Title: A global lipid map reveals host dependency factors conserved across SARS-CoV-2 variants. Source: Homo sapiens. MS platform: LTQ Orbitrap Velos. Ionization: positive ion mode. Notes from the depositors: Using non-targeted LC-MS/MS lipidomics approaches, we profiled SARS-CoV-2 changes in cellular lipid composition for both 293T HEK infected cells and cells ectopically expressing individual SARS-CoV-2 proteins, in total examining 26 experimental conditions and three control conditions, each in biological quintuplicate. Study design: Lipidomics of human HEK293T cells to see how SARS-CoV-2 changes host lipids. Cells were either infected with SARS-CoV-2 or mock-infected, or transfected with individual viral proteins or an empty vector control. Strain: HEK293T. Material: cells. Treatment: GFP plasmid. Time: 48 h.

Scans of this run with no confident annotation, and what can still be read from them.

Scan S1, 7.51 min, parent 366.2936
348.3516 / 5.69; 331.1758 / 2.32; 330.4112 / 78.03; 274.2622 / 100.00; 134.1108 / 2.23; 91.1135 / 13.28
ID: Composition C23H41ClN+; not identified further. A better scan would help confirm this. Some main peaks are unassigned, so the spectrum may be mixed.

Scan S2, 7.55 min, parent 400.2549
400.2551 / 100.00 = C23H40Cl2N+ precursor; 364.2782 / 13.71 = C23H39ClN+ (HCl lost); 308.1921 / 16.61 = C16H32Cl2N+ (C7H8 lost); 274.2311 / 10.86 = C16H33ClN+ (C7H7Cl lost); 272.2151 / 1.72 = C16H31ClN+ (C7H9Cl lost); 238.2545 / 0.89; 125.0158 / 4.44 = C7H6Cl+; 91.0546 / 24.78 = C7H7+
ID: Ion C23H40Cl2N+, likely [M+H]+ of C23H39Cl2N; structure open.

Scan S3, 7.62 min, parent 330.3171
330.3167 / 100.00 = C23H40N+ precursor; 269.2683 / 2.94; 268.2649 / 3.82; 239.2621 / 18.08; 238.2543 / 51.86 = C16H32N+ (C7H8 lost)
ID: Ion C23H40N+, likely [M]+ of C23H40N; structure open.
Structure candidates for C23H40N [M]+, most likely first: benzyl-dimethyl-tetradec-1-enylazanium, CCCCCCCCCCCCC=C[N+](C)(C)Cc1ccccc1, p=0.16; none of these, p=0.84

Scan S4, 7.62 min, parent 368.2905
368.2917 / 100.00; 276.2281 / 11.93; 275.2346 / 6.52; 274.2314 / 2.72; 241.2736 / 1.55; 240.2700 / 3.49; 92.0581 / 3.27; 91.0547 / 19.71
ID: Ion C23H41ClN+, likely [M]+ of C23H41ClN; structure open. Likely class: Benzene and substituted derivatives. What was isolated is the M+2 isotope of that ion.

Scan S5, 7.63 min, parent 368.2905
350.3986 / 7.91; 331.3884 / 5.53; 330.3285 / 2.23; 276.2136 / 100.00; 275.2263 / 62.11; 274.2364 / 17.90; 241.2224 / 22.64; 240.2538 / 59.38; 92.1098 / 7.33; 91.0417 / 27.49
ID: Best ion formula, uncertain: C23H41ClN+. What was isolated is the M+2 isotope of that ion.

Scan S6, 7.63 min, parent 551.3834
551.3841 / 22.94 = C32H52N2NaO4+ precursor; 492.3101 / 99.41 = C29H43NNaO4+ (C3H9N lost); 368.3171 / 4.81 = C22H42NO3+ (C10H10NNaO lost); 346.3349 / 50.39 = C23H42N2+•; 146.9825 / 100.00; 104.1075 / 3.88
ID: Best ion formula, uncertain: C32H52N2NaO4+. This ion alone may not settle the call.

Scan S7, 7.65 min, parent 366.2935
366.2936 / 100.00 = C23H41ClN+ precursor; 274.2309 / 12.50 = C16H33ClN+ (C7H8 lost); 240.2697 / 2.94 = C16H34N+ (C7H7Cl lost); 91.0546 / 12.62 = C7H7+
ID: Ion C23H41ClN+, likely [M]+ of C23H41ClN; structure open. Likely class: Benzene and substituted derivatives.
Structure candidates for C23H41ClN [M]+, most likely first: CCCCCCCCCCCCCC(Cl)[N+](C)(C)Cc1ccccc1 (in silico), p=0.11; CCCCCCCCCCCCC(Cl)C[N+](C)(C)Cc1ccccc1 (in silico), p=0.04; none of these, p=0.85

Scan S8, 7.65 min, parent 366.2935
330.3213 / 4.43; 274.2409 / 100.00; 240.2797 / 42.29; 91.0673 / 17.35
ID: Composition C23H41ClN+; not identified further. A better scan would help confirm this.

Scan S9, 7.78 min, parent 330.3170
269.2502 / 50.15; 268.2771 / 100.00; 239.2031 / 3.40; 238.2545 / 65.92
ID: Best ion formula, uncertain: C23H40N+. A better scan would help confirm this. Some main peaks are unassigned, so the spectrum may be mixed.

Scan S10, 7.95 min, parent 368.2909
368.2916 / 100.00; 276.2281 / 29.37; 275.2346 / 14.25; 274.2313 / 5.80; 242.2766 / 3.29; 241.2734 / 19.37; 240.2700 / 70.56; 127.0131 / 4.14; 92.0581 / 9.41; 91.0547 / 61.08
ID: Best ion formula, uncertain: C23H41ClN+. What was isolated is the M+2 isotope of that ion.

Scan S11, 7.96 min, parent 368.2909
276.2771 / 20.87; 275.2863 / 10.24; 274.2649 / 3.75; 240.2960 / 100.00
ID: Best ion formula, uncertain: C23H41ClN+. What was isolated is the M+2 isotope of that ion.

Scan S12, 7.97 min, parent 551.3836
551.3836 / 11.57 = C32H52N2NaO4+ precursor; 492.3097 / 100.00 = C29H43NNaO4+ (C3H9N lost); 491.3029 / 2.55; 346.3347 / 3.22; 146.9824 / 5.91; 104.1074 / 52.88 = C5H14NO+
ID: Best ion formula, uncertain: C32H52N2NaO4+. This ion alone may not settle the call.

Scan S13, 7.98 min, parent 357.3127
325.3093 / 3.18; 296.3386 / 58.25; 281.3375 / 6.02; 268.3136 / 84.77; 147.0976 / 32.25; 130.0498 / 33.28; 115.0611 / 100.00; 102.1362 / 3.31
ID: Composition C20H41N2O3+; not identified further. A better scan would help confirm this. Some main peaks are unassigned, so the spectrum may be mixed.

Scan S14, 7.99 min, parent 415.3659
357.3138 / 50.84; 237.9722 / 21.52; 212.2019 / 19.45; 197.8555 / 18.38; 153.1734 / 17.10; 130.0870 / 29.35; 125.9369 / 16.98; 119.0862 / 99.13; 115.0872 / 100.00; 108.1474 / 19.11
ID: Small ions: 130.0870 C6H12NO2+, 119.0862 C9H11+, 115.0872 C5H11N2O+. Formula candidates: C22H47N4O3+, score 0.21. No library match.

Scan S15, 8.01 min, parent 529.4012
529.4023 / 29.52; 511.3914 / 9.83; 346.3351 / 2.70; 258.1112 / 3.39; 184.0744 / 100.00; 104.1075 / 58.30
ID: Formula candidates: C32H53N2O4+, score 0.85. The first would be C32H52N2O4 as [M+H]+. Assuming C32H53N2O4+: assigned ions: 511.3914 C32H51N2O3+, 104.1075 C5H14NO+. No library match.

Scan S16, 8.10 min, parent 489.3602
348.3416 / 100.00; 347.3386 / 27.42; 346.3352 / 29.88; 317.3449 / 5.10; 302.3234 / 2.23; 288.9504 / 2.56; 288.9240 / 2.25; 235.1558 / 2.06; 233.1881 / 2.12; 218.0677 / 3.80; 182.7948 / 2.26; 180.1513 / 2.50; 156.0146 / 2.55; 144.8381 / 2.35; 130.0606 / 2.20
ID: Best ion formula, uncertain: C30H49O5+. A better scan would help confirm this.

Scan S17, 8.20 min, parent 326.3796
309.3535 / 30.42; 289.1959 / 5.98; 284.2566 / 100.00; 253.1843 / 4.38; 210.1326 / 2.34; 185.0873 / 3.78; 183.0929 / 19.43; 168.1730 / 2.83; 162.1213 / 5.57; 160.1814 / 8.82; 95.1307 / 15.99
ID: Best ion formula, uncertain: C22H48N+. Some main peaks are unassigned, so the spectrum may be mixed.

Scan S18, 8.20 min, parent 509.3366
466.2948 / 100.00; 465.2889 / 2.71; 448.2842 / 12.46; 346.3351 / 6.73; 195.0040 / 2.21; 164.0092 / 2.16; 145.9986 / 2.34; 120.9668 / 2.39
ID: Formula candidates: C24H50N2O7P+, score 0.26. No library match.

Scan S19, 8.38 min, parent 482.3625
482.3628 / 51.81 = C24H53NO6P+ precursor; 184.0742 / 16.61 = C5H15NO4P+; 125.0003 / 3.05; 104.1074 / 100.00 = C5H14NO+
ID: Probably LPC O-16:0, C24H52NO6P, as [M+H]+.
